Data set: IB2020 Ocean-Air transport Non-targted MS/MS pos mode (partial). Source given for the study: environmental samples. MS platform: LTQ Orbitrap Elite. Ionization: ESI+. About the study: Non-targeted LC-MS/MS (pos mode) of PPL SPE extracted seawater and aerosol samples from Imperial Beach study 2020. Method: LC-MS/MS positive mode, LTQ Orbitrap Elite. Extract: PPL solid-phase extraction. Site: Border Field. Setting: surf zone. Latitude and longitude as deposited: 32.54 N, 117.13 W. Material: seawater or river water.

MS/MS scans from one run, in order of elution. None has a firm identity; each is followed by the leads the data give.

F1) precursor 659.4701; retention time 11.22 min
• 89.060 9999
• 95.085 5230 C7H11+
• 121.100 6349 C9H13+
• 123.080 3728 C8H11O+
• 123.117 3380 C9H15+
• 133.085 7209
• 133.101 5973 C10H13+
• 140.971 3190
• 145.100 3514 C11H13+
• 149.096 4837 C10H13O+
• 152.066 3204
• 163.111 3774 C11H15O+
• 195.802 3091
• 246.968 3275
• 261.875 3077
• 264.126 2999
• 339.674 3148
• 347.219 5449
• 414.441 3254
• 417.830 3233
Interpretation: Ion formula probably C34H68NaO10+. This ion alone may not settle the call.

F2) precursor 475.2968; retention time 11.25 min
• 71.085 406 C5H11+
• 265.062 2876 C13H14O4P+
• 335.140 9999 C18H24O4P+
• 405.218 9726 C23H34O4P+ (C5H10 lost)
Interpretation: Ion formula probably C28H44O4P+.

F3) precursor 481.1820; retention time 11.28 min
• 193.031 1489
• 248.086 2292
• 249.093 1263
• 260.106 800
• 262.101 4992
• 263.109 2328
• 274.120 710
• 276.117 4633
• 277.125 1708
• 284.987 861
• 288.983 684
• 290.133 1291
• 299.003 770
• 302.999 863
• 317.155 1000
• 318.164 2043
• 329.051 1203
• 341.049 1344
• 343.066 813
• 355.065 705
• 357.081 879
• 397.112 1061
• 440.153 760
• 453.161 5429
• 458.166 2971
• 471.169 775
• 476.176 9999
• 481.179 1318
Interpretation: Likely metal adduct ion.

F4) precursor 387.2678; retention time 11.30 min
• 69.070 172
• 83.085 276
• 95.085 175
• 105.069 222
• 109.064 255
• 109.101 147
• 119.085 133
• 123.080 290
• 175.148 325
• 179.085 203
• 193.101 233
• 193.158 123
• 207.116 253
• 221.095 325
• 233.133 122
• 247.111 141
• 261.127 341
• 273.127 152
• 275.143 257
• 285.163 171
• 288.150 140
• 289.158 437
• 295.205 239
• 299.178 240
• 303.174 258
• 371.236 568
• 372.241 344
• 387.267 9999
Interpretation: Fragments with one fitting formula: 123.080 C8H11O+, 119.085 C9H11+, 109.101 C8H13+, 109.064 C7H9O+, 105.069 C8H9+, 95.085 C7H11+, 83.085 C6H11+, 69.070 C5H9+.

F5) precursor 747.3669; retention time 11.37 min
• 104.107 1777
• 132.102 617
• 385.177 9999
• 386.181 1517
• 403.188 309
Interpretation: Ranked ion formulas (unconfirmed): C36H56N2NaO13+ (96% of fragment height). Fragments with one fitting formula: 132.102 C6H14NO2+, 104.107 C5H14NO+. Often a marker: 104.107 (choline); isomers are possible.

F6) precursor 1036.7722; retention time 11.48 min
• 52.985 502
• 85.100 1615 C6H13+
• 87.043 2844 C4H7O2+
• 89.059 9999 C4H9O2+
• 97.100 767 C7H13+
• 104.862 575
• 117.090 1244 C6H13O2+
• 129.849 641
• 133.085 7607 C6H13O3+
• 160.020 574
• 177.111 2756 C8H17O4+
• 195.930 568
• 199.065 685
• 246.235 529
• 259.220 587
• 261.997 610
• 323.233 554
• 507.196 615
• 554.130 599
• 628.151 595
• 630.616 691
Interpretation: Likely formula C52H106O18 ([M+NH4]+, ion C52H110NO18+).
Chance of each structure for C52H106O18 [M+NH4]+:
CCCCCCCCCCCCCCCCCCOCCOCCOCCOCCOCCOCCOCCOCCOCCOCCOCCOCCOCCOCCOCCOCCOCCO 48%
none of these 52%

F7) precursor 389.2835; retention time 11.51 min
• 69.070 124 C5H9+
• 83.085 217 C6H11+
• 95.085 126 C7H11+
• 97.101 140 C7H13+
• 107.085 127 C8H11+
• 121.101 123 C9H13+
• 123.080 130 C8H11O+
• 123.116 160 C9H15+
• 181.101 151 C14H13+
• 195.117 154 C15H15+
• 209.133 226
• 221.132 146 C17H17+
• 223.112 143
• 235.148 169 C18H19+
• 237.127 175 C17H17O+
• 247.148 219 C19H19+
• 263.142 437 C19H19O+
• 263.180 167
• 264.151 126 C19H20O+•
• 265.159 170
• 277.158 122 C20H21O+
• 287.178 236 C22H23+
• 291.174 153 C21H23O+ (C7H14 lost)
• 301.194 128 C23H25+ (C5H12O lost)
• 305.188 190 C22H25O+ (C6H12 lost)
• 371.271 204
• 374.257 251
• 389.284 9999 C28H37O+ precursor
Interpretation: Ion formula probably C28H37O+. A better scan would help confirm this.

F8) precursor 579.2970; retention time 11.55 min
• 422.245 322
• 508.284 314
• 547.268 454 C34H35N4O3+ (CH4O lost)
• 564.271 9999 C34H36N4O4+•
• 579.297 3767 C35H39N4O4+ precursor
Interpretation: Likely formula C35H38N4O4 ([M+H]+, ion C35H39N4O4+).
Chance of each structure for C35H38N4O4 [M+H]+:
CCC1=C(C)C2=NC1=CC1=C(C)C3=C(O)CC(=C4NC(=C(C)C5=NC(=C2)C(C(C)=O)=C5C)C(C)C4CCC(=O)OC)C3=N1 14%
CCC(O)=C1C2=NC(=C1C)C=C1NC(=C3CC(=O)C4=C(C)C(=CC5=NC(=C2)C(C)=C5CC)N=C34)C(CCC(=O)OC)C1C 9%
none of these 77%

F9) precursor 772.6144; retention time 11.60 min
• 86.096 370
• 89.059 516 C4H9O2+
• 104.107 9999
• 132.102 3637
• 133.085 400
• 178.107 783 C7H16NO4+
• 444.331 407
Interpretation: Ion formula C40H86NO12+; adduct and structure open. A better scan would help confirm this.

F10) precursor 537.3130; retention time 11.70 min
• 71.085 620 C5H11+
• 327.077 3054 C18H16O4P+
• 328.081 482
• 397.155 7431 C23H26O4P+
• 398.159 1648
• 467.233 9999 C28H36O4P+ (C5H10 lost)
• 468.237 2754
• 537.311 4748 C33H46O4P+ precursor
Interpretation: [M+H]+ of C33H45O4P; a weak lead is tris[4-(2-methylbutan-2-yl)phenyl] phosphate, CCC(C)(C)c1ccc(OP(=O)(Oc2ccc(C(C)(C)CC)cc2)Oc2ccc(C(C)(C)CC)cc2)cc1 or something close to it.
Chance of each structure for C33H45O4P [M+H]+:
tris[4-(2-methylbutan-2-yl)phenyl] phosphate, CCC(C)(C)c1ccc(OP(=O)(Oc2ccc(C(C)(C)CC)cc2)Oc2ccc(C(C)(C)CC)cc2)cc1 42%
tris[2-(2-methylbutan-2-yl)phenyl] phosphate, CCC(C)(C)c1ccccc1OP(=O)(Oc1ccccc1C(C)(C)CC)Oc1ccccc1C(C)(C)CC 10%
none of these 48%

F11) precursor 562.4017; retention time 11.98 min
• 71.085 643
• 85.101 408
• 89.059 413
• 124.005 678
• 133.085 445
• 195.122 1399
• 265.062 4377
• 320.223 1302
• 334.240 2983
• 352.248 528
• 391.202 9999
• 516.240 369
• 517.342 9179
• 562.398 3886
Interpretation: Precursor loses C2H7N to 517.342. Fragments with one fitting formula: 71.085 C5H11+.

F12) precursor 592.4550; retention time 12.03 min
• 334.235 6552 C18H33NNaO3+
• 335.238 1301
• 592.453 9999 C33H63NNaO6+ precursor
Interpretation: Likely formula C33H63NO6 ([M+Na]+, ion C33H63NNaO6+).
Chance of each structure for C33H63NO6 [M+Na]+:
CC(C)CCCCCCCCCCC(CC(=O)NCC(=O)O)OC(=O)CC(O)CCCCCCCCCC(C)C (in silico) 12%
COC(=O)CNC(=O)CC(CCCCCCCCCC(C)C)OC(=O)CC(O)CCCCCCCCCC(C)C (in silico) 5%
none of these 83%

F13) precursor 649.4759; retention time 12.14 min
• 53.083 89
• 55.058 97
• 55.924 80
• 67.079 84
• 120.999 94
• 159.076 101 C6H11N2O3+
• 231.882 83
• 344.224 98
• 407.249 648 C20H36N2NaO5+
• 421.266 2025 C21H38N2NaO5+
• 428.156 95
• 435.281 2226 C22H40N2NaO5+
• 460.441 95
• 471.210 102
• 496.864 87
• 525.270 97
• 537.271 142
• 562.432 165
• 623.068 111
• 631.458 412
• 649.474 9999 C35H66N2NaO7+ precursor
Interpretation: Likely formula C35H66N2O7 ([M+Na]+, ion C35H66N2NaO7+).
Chance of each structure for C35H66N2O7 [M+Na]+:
NAGlySer 14:0/16:0, CCCCCCCCCCCCCC(=O)OC(CCCCCCCC)CCCCCCC(=O)NCC(=O)NC(CO)C(=O)O 10%
CC(C)CCCCCCCCCCCC(CC(=O)NCC(=O)NC(CO)C(=O)O)OC(=O)CCCCCCCCCC(C)C (in silico) 9%
CCCCCCCCCCCCC(=O)OC(CCCCCCCC)CCCCCCCC(=O)NCC(=O)NC(CO)C(=O)O 6%
CC(C)CCCCCCCCCCC(=O)OC(CCCCCCCCCCC(C)C)CC(=O)NCC(=O)NC(CO)C(=O)O (in silico) 4%
none of these 71%

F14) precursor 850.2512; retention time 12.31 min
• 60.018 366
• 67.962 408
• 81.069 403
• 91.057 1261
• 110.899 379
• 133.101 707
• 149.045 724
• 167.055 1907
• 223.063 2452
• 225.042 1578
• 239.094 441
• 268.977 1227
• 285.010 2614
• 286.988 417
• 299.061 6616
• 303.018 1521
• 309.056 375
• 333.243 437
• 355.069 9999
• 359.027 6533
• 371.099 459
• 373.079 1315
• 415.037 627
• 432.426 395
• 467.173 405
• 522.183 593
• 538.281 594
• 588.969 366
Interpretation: Likely siloxane background ion.

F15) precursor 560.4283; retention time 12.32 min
• 320.219 1997 C17H31NNaO3+
• 334.234 1783 C18H33NNaO3+
• 338.233 106
• 470.271 60
• 560.427 9999 C32H59NNaO5+ precursor
Interpretation: Likely formula C32H59NO5 ([M+Na]+, ion C32H59NNaO5+). A better scan would help confirm this.
Chance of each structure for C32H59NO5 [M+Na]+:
2-[8-[(Z)-tetradec-9-enoyl]oxyhexadecanoylamino]acetic acid, CCCCC=CCCCCCCCC(=O)OC(CCCCCCCC)CCCCCCC(=O)NCC(=O)O 20%
CC(C)CCCCCCC=CCCC(=O)OC(CCCCCCCCCCC(C)C)CC(=O)NCC(=O)O (in silico) 4%
none of these 76%

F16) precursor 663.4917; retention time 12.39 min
• 309.276 135
• 311.293 136
• 403.257 118
• 421.266 3491 C21H38N2NaO5+
• 422.270 446
• 435.282 1150 C22H40N2NaO5+
• 436.287 146
• 449.296 717 C23H42N2NaO5+
• 495.267 299
• 645.481 258 C36H66N2NaO6+ (H2O lost)
• 663.490 9999 C36H68N2NaO7+ precursor
Interpretation: [M+Na]+ of C36H68N2O7; a weak lead is Topostin D (D640), CCCCCCCCCCCCCC(CC(=O)NCC(=O)NC(CO)C(=O)O)OC(=O)CCCCCCCCCCCC(C)C or something close to it.
Chance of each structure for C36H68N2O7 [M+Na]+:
CC(C)CCCCCCCCCCCC(=O)OC(CCCCCCCCCCC(C)C)CC(=O)NCC(=O)NC(CO)C(=O)O 30%
Topostin D (D640), CCCCCCCCCCCCCC(CC(=O)NCC(=O)NC(CO)C(=O)O)OC(=O)CCCCCCCCCCCC(C)C 7%
NAGlySer 15:0/16:0, CCCCCCCCCCCCCCC(=O)OC(CCCCCCCC)CCCCCCC(=O)NCC(=O)NC(CO)C(=O)O 5%
CC(C)CCCCCCCCCCCC(CC(=O)NCC(=O)NC(CO)C(=O)O)OC(=O)CCCCCCCCCCC(C)C (in silico) 4%
none of these 54%

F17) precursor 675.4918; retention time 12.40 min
• 435.282 7343 C22H40N2NaO5+
• 436.284 638
• 449.298 289
• 675.489 9999 C37H68N2NaO7+ precursor
Interpretation: Likely formula C37H68N2O7 ([M+Na]+, ion C37H68N2NaO7+).
Chance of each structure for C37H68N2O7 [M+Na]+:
CC(C)CCCCCCCC=CCCC(=O)OC(CCCCCCCCCCCC(C)C)CC(=O)NCC(=O)NC(CO)C(=O)O 42%
CCCCCC=CCCCCCCCC(=O)OC(CCCCCCCC)CCCCCCCC(=O)NCC(=O)NC(CO)C(=O)O 6%
COC(=O)C(CO)NC(=O)CNC(=O)CC(CCCCCCCCCCC(C)C)OC(=O)CCC=CCCCCCCCC(C)C (in silico) 5%
none of these 47%

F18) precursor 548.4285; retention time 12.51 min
• 320.219 2386 C17H31NNaO3+
• 321.222 305
• 548.427 9999 C31H59NNaO5+ precursor
Interpretation: Likely formula C31H59NO5 ([M+Na]+, ion C31H59NNaO5+).
Chance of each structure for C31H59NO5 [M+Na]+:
2-(8-tetradecanoyloxypentadecanoylamino)acetic acid, CCCCCCCCCCCCCC(=O)OC(CCCCCCC)CCCCCCC(=O)NCC(=O)O 18%
5-dodecoxy-5-oxo-2-(tetradecanoylamino)pentanoic acid, CCCCCCCCCCCCCC(=O)NC(CCC(=O)OCCCCCCCCCCCC)C(=O)O 5%
CC(C)CCCCCCCCCCC(=O)OC(CCCCCCCCCC(C)C)CC(=O)NCC(=O)O (in silico) 5%
CCCCCCCCCCCCCC(=O)OC(CCCCCCCCCCCC)CC(=O)NCC(=O)O (in silico) 4%
none of these 68%

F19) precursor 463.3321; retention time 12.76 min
• 71.085 398
• 224.949 305
• 239.081 1784 C14H11N2O2+
• 251.081 5582 C15H11N2O2+
• 350.198 9650 C22H26N2O2+•
• 351.206 9999 C22H27N2O2+
• 363.204 565
• 364.210 1785
• 463.332 3975 C30H43N2O2+ precursor
Interpretation: [M+H]+ of C30H42N2O2; a weak lead is 1,4-bis(octylamino)anthracene-9,10-dione, CCCCCCCCNc1ccc(NCCCCCCCC)c2c1C(=O)c1ccccc1C2=O or something close to it.
Chance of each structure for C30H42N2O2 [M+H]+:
1,4-bis(octylamino)anthracene-9,10-dione, CCCCCCCCNc1ccc(NCCCCCCCC)c2c1C(=O)c1ccccc1C2=O 26%
1,4-bis(2-ethylhexylamino)anthracene-9,10-dione, CCCCC(CC)CNc1ccc(NCC(CC)CCCC)c2c1C(=O)c1ccccc1C2=O 26%
none of these 48%
